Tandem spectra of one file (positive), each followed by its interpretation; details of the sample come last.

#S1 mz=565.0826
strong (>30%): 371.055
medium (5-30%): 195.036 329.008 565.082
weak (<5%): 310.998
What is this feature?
Candidate ion formulas, none certain: C27H22N2O8PS+ (100% of fragment height). Eluted at 8.3 min.

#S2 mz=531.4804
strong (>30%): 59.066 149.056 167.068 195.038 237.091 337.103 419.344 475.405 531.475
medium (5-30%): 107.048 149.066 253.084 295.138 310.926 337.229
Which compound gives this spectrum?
Tentative composition C35H63O3+. This scan alone may not settle the call. Eluted at 8.3 min.

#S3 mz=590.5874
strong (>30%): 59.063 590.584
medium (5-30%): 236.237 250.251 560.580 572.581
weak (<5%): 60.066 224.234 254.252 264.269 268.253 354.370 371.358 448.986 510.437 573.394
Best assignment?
Tentative composition C39H76NO2+. This scan alone may not settle the call. Eluted at 8.4 min.

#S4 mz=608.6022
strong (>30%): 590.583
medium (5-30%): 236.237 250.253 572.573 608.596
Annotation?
The ion is C39H78NO3+. Eluted at 8.4 min.

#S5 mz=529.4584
strong (>30%): 259.170 [C17H23O2+] 529.461 [C35H61O3+ (precursor)]
medium (5-30%): 147.045 [C9H7O2+] 165.055 [C9H9O3+] 203.107 [C13H15O2+] 221.117 [C13H17O3+] 473.400 [C31H53O3+ loss of C4H8]
weak (<5%): 277.184 335.116 335.214 411.030
Which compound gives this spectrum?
Tentatively CCCCCCCCCCCCCCCCCCOC(=O)C=Cc1cc(C(C)(C)C)c(O)c(C(C)(C)C)c1 or a related isomer (C35H60O3, [M+H]+). Confidence 0.67. Eluted at 8.5 min.
Structure candidates for C35H60O3 [M+H]+, most likely first: CCCCCCCCCCCCCCCCCCOC(=O)C=Cc1cc(C(C)(C)C)c(O)c(C(C)(C)C)c1, p=0.67; none of these, p=0.33

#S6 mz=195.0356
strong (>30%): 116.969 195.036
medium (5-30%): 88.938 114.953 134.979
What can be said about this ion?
Likely inorganic or metal-containing ion. Confidence 0.80. Eluted at 8.6 min.

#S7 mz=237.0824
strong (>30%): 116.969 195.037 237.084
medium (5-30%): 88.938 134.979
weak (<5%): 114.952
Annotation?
Probably not a sample metabolite as such: calcium adduct ion, CaC8H21O3S+. Confidence 0.93. Eluted at 8.6 min.

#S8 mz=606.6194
strong (>30%): 588.609 [C40H78NO+ loss of H2O] 606.618 [C40H80NO2+ (precursor)]
medium (5-30%): 266.282 284.296 [C18H38NO+] 340.355
weak (<5%): 218.016 412.045
Annotation?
A weak lead: Cer 40:0;O2, C40H81NO3, [M+H-H2O]+. This ion alone may not settle the call. Confidence 0.56. Eluted at 8.7 min.

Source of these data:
Sample origin: Homo sapiens
Clinical group: bipolar disorder (type I)
Material: fasted plasma
Method: positive mode QTOF
Project: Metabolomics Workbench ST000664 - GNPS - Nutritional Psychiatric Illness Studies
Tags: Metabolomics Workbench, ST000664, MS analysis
